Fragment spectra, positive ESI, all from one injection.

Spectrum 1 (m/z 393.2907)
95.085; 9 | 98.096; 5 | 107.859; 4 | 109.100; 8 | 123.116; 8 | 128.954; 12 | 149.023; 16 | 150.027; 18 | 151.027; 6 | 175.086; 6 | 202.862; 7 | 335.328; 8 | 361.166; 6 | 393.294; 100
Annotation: Fragments with one fitting formula: 123.116 C9H15+, 109.100 C8H13+, 98.096 C6H12N+, 95.085 C7H11+. No formula scored well. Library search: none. Eluted at 34.3 min.

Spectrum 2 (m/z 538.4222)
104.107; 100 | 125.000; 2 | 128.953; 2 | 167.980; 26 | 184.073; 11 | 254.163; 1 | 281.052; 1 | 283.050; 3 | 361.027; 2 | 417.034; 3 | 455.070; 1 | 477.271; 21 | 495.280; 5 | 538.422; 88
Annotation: Fragments with one fitting formula: 104.107 C5H14NO+. Ranked ion formulas (unconfirmed): C28H61NO6P+ 0.46. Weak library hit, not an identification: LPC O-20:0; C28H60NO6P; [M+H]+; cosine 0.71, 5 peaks. Eluted at 32.9 min.

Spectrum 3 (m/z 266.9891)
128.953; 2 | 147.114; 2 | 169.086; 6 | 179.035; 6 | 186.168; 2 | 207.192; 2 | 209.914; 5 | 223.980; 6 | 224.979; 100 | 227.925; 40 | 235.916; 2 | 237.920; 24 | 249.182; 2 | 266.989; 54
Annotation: Likely inorganic or metal-containing ion. (p = 0.80). Eluted at 34.4 min.

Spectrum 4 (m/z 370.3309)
95.085; 38 <C7H11+> | 97.101; 52 <C7H13+> | 109.101; 40 <C8H13+> | 111.117; 29 <C8H15+> | 116.968; 19 | 123.116; 29 <C9H15+> | 127.111; 11 <C8H15O+> | 128.954; 11 | 195.036; 94 | 305.319; 12 | 328.320; 74 <C20H42NO2+ (C2H2O lost)> | 334.310; 25 <C22H40NO+ (2 H2O lost)> | 352.321; 24 <C22H42NO2+ (H2O lost)> | 370.333; 100 <C22H44NO3+ (precursor)>
Annotation: Likely formula C22H43NO3 ([M+H]+, ion C22H44NO3+). (p = 0.90). Eluted at 33.2 min.
Ranked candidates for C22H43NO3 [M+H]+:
  2-acetamidoicosanoic acid, CCCCCCCCCCCCCCCCCCC(NC(C)=O)C(=O)O, p=0.19
  not listed, p=0.81

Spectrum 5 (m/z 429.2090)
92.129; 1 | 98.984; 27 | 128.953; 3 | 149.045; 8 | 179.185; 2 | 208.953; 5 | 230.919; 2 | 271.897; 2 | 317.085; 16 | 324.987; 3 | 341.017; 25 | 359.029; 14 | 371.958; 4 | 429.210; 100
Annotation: Likely siloxane background ion. (p = 0.95). Eluted at 30.4 min.

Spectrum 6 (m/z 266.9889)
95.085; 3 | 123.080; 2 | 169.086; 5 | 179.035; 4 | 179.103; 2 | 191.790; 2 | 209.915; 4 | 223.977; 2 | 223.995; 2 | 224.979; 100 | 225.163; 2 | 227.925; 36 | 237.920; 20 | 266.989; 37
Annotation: Likely inorganic or metal-containing ion. (p = 0.80). Eluted at 32.9 min.

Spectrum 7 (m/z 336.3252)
95.085; 25 <C7H11+> | 97.101; 14 <C7H13+> | 98.096; 20 <C6H12N+> | 109.101; 27 <C8H13+> | 111.117; 13 <C8H15+> | 121.101; 15 <C9H13+> | 123.117; 21 <C9H15+> | 128.106; 12 <C7H14NO+> | 135.117; 15 <C10H15+> | 137.132; 10 <C10H17+ (C12H25NO lost)> | 149.132; 11 <C11H17+ (C11H25NO lost)> | 301.288; 57 <C22H37+ (H2O + NH3 lost)> | 319.299; 100 <C22H39O+ (NH3 lost)> | 336.325; 98 <C22H42NO+ (precursor)>
Annotation: A weak lead: FA 22:2 amide, C22H41NO, [M+H]+. (p = 0.78). Eluted at 31.9 min.

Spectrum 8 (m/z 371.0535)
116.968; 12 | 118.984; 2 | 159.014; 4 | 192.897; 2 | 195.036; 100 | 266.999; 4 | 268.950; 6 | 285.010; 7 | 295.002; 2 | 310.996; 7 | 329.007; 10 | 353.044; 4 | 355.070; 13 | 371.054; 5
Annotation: Likely metal adduct ion. This scan alone may not settle the call. (p = 0.76). Eluted at 30.8 min.

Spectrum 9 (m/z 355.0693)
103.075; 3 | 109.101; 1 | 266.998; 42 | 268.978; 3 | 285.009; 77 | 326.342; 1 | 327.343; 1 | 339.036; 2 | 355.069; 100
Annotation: Likely siloxane background ion. (p = 0.95). Eluted at 33.9 min.

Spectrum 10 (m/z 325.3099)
95.085; 10 <C7H11+> | 97.101; 6 <C7H13+> | 107.085; 4 <C8H11+> | 109.101; 7 <C8H13+> | 121.101; 5 <C9H13+> | 123.117; 5 <C9H15+> | 135.117; 6 <C10H15+ (C11H26O2 lost)> | 149.132; 5 <C11H17+ (C10H24O2 lost)> | 163.148; 3 <C12H19+ (C9H22O2 lost)> | 265.990; 2 | 266.989; 10 | 289.289; 7 <C21H37+ (2 H2O lost)> | 307.299; 33 <C21H39O+ (H2O lost)> | 325.308; 100 <C21H41O2+ (precursor)>
Annotation: Likely formula C21H40O2 ([M+H]+, ion C21H41O2+). Class: Fatty Acyls. (p = 0.90). Eluted at 33.6 min.

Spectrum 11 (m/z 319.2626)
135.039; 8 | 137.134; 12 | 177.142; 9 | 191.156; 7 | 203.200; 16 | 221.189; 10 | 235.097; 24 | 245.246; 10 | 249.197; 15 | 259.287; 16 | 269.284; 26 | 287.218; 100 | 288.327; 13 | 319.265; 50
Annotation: Ion formula probably C21H35O2+. Much of the strong signal is not assigned to this ion. Eluted at 32.4 min.

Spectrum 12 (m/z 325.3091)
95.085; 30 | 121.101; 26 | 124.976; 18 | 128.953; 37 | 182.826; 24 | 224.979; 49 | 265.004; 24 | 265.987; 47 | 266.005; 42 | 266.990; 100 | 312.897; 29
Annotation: Ion formula probably C21H41O2+. This scan alone may not settle the call. Eluted at 29.9 min.

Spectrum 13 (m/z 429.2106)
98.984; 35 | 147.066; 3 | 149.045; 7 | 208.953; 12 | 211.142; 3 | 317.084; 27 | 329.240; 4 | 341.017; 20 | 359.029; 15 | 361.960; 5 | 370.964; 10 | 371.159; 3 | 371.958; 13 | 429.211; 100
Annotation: Likely siloxane background ion. This scan alone may not settle the call. (p = 0.88). Eluted at 31.6 min.

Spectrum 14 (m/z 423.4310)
98.096; 7 <C6H12N+> | 99.091; 82 <C5H11N2+> | 109.101; 2 | 112.076; 4 <C6H10NO+> | 123.117; 16 <C9H15+> | 128.953; 4 | 140.143; 62 <C9H18N+> | 155.154; 12 <C9H19N2+> | 169.134; 4 <C9H17N2O+> | 183.149; 4 <C10H19N2O+> | 284.295; 3 | 350.341; 6 <C23H44NO+ (C4H11N lost)> | 405.377; 3 | 423.430; 100 <C27H55N2O+ (precursor)>
Annotation: Tentatively N-(2,2,6,6-tetramethylpiperidin-4-yl)octadecanamide, CCCCCCCCCCCCCCCCCC(=O)NC1CC(C)(C)NC(C)(C)C1 or a related isomer (C27H54N2O, [M+H]+). (p = 0.65). Eluted at 33.2 min.
Ranked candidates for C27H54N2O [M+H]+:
  N-(2,2,6,6-tetramethylpiperidin-4-yl)octadecanamide, CCCCCCCCCCCCCCCCCC(=O)NC1CC(C)(C)NC(C)(C)C1, p=0.65
  not listed, p=0.35

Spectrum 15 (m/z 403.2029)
95.085; 2 | 122.903; 2 | 177.993; 2 | 178.916; 2 | 193.086; 2 | 197.036; 4 <C9H10O3P+> | 255.124; 2 | 291.078; 23 <C15H16O4P+ (C8H16 lost)> | 347.140; 85 <C19H24O4P+ (C4H8 lost)> | 348.143; 3 | 357.665; 2 | 384.334; 6 | 385.339; 3 | 403.202; 100 <C23H32O4P+ (precursor)>
Annotation: Ion formula probably C23H32O4P+. (p = 0.60). Eluted at 31.5 min.
Ranked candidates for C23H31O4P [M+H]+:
  Cc1cc2c(c(C(C)(C)C)c1)OP(=O)(O)Oc1c(cc(C)cc1C(C)(C)C)C2, p=0.26
  not listed, p=0.74

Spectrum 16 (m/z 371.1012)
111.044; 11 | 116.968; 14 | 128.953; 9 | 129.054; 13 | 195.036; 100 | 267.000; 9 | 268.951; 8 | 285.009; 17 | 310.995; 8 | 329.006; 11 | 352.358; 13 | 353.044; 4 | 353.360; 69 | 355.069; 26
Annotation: Likely siloxane background ion. This scan alone may not settle the call. (p = 0.93). Eluted at 34.2 min.

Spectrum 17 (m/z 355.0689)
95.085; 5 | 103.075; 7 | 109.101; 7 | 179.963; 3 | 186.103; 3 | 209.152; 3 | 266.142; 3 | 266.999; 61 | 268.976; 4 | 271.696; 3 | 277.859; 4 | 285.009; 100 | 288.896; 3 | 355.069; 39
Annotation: Likely siloxane background ion. (p = 0.95). Eluted at 30.8 min.

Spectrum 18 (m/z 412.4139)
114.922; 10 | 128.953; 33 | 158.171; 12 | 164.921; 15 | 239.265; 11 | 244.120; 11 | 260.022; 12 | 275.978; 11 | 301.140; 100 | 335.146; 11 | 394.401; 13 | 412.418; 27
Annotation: Ion formula probably C26H54NO2+. This scan alone may not settle the call. Much of the strong signal is not assigned to this ion. Eluted at 29.9 min.

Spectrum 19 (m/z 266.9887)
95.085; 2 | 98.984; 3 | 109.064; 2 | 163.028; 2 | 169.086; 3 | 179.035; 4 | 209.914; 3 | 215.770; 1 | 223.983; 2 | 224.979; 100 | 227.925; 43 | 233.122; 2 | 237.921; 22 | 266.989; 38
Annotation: Likely inorganic or metal-containing ion. (p = 0.80). Eluted at 30.3 min.

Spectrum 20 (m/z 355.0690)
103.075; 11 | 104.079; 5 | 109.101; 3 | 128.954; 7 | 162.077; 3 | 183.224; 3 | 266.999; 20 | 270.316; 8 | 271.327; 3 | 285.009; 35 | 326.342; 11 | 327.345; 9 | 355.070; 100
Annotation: Likely siloxane background ion. This scan alone may not settle the call. (p = 0.93). Eluted at 32.7 min.

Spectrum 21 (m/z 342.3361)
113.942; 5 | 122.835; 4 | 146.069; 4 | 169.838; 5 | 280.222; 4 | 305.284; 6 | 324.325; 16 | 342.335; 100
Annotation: Composition C21H44NO2+; not identified further. Eluted at 30.2 min.

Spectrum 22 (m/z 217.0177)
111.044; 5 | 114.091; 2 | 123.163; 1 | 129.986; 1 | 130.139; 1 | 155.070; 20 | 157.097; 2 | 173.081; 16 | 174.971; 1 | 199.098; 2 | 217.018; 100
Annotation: Fragments with one fitting formula: 111.044 C6H7O2+. No formula scored well. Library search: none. Eluted at 31.9 min.

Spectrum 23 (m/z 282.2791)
95.085; 4 <C7H11+ (C11H25NO lost)> | 97.101; 6 <C7H13+ (C11H23NO lost)> | 109.101; 4 <C8H13+ (C10H23NO lost)> | 111.117; 4 <C8H15+ (C10H21NO lost)> | 114.091; 5 <C6H12NO+ (C12H24 lost)> | 128.107; 4 <C7H14NO+ (C11H22 lost)> | 135.117; 5 <C10H15+ (C8H21NO lost)> | 142.123; 3 <C8H16NO+ (C10H20 lost)> | 149.132; 4 <C11H17+ (C7H19NO lost)> | 156.138; 3 <C9H18NO+ (C9H18 lost)> | 163.148; 3 | 247.242; 23 <C18H31+ (H2O + NH3 lost)> | 265.252; 22 <C18H33O+ (NH3 lost)> | 282.279; 100 <C18H36NO+ (precursor)>
Annotation: A weak lead: FA 18:1 amide, C18H35NO, [M+H]+. (p = 0.61). Eluted at 30.6 min.

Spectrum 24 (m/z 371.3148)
101.059; 37 <C5H9O2+> | 111.044; 88 <C6H7O2+> | 116.968; 8 | 128.953; 6 | 129.054; 100 <C6H9O3+> | 147.065; 18 <C6H11O4+> | 195.036; 64 | 266.997; 3 | 268.949; 5 | 285.011; 7 | 310.998; 6 | 329.006; 4 | 353.044; 3 | 355.070; 10
Annotation: [M+H]+ of C22H42O4, probably Di(2-ethylhexyl) adipate, CCCCC(CC)COC(=O)CCCCC(=O)OCC(CC)CCCC. Class: Fatty Acyls. (p = 0.78). Eluted at 33.1 min.
Ranked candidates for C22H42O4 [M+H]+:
  Di(2-ethylhexyl) adipate, CCCCC(CC)COC(=O)CCCCC(=O)OCC(CC)CCCC, p=0.78
  Dioctyl adipate, CCCCCCCCOC(=O)CCCCC(=O)OCCCCCCCC, p=0.05
  not listed, p=0.17

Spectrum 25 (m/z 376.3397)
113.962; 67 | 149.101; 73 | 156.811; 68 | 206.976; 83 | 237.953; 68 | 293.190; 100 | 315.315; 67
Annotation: Ion formula probably C21H46NO4+. This scan alone may not settle the call. Eluted at 30.9 min.

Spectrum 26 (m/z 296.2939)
97.101; 5 <C7H13+ (C12H25NO lost)> | 111.117; 4 <C8H15+ (C11H23NO lost)> | 113.963; 1 | 125.132; 2 <C9H17+ (C10H21NO lost)> | 156.138; 2 <C9H18NO+ (C10H20 lost)> | 160.840; 1 | 170.155; 2 | 184.168; 2 | 198.185; 2 <C12H24NO+ (C7H14 lost)> | 212.201; 1 <C13H26NO+ (C6H12 lost)> | 226.214; 2 | 240.233; 2 <C15H30NO+ (C4H8 lost)> | 278.288; 1 | 296.294; 100 <C19H38NO+ (precursor)>
Annotation: Likely formula C19H37NO ([M+H]+, ion C19H38NO+). (p = 0.92). Eluted at 30.0 min.

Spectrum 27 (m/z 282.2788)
95.085; 5 <C7H11+ (C11H25NO lost)> | 97.101; 10 <C7H13+ (C11H23NO lost)> | 100.075; 5 <C5H10NO+ (C13H26 lost)> | 109.101; 6 <C8H13+ (C10H23NO lost)> | 111.117; 7 <C8H15+ (C10H21NO lost)> | 114.091; 7 <C6H12NO+ (C12H24 lost)> | 121.101; 5 <C9H13+ (C9H23NO lost)> | 128.107; 6 <C7H14NO+ (C11H22 lost)> | 135.117; 8 <C10H15+ (C8H21NO lost)> | 149.132; 7 <C11H17+ (C7H19NO lost)> | 163.148; 5 | 247.242; 24 <C18H31+ (H2O + NH3 lost)> | 265.252; 20 <C18H33O+ (NH3 lost)> | 282.279; 100 <C18H36NO+ (precursor)>
Annotation: A weak lead: FA 18:1 amide, C18H35NO, [M+H]+. (p = 0.61). Eluted at 32.7 min.

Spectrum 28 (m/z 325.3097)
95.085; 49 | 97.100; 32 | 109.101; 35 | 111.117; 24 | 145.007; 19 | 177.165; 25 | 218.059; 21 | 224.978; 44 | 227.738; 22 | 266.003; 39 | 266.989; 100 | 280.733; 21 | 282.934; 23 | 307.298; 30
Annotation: Ion formula probably C21H41O2+. Eluted at 31.0 min.

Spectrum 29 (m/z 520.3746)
128.953; 6 | 131.833; 2 | 133.085; 2 | 155.010; 5 <C3H8O5P+> | 172.839; 2 | 222.139; 2 | 296.151; 2 | 328.862; 2 | 348.362; 100 <C24H46N+ (C3H9O6P lost)> | 366.372; 59 <C24H48NO+ (C3H7O5P lost)> | 445.653; 2 | 446.339; 18 <C24H49NO4P+ (C3H6O2 lost)> | 502.364; 47 <C27H53NO5P+ (H2O lost)> | 520.375; 67 <C27H55NO6P+ (precursor)>
Annotation: Likely the lipid LPC O-19:2 (C27H54NO6P, [M+H]+). (p = 0.81). Eluted at 33.5 min.

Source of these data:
Source: Homo sapiens
Acquired on: LTQ Orbitrap Velos
Run details: treatment: mock infection; time: 0 hours; material: Calu-3 2B4 cells; method: lipidomics, positive mode
Title: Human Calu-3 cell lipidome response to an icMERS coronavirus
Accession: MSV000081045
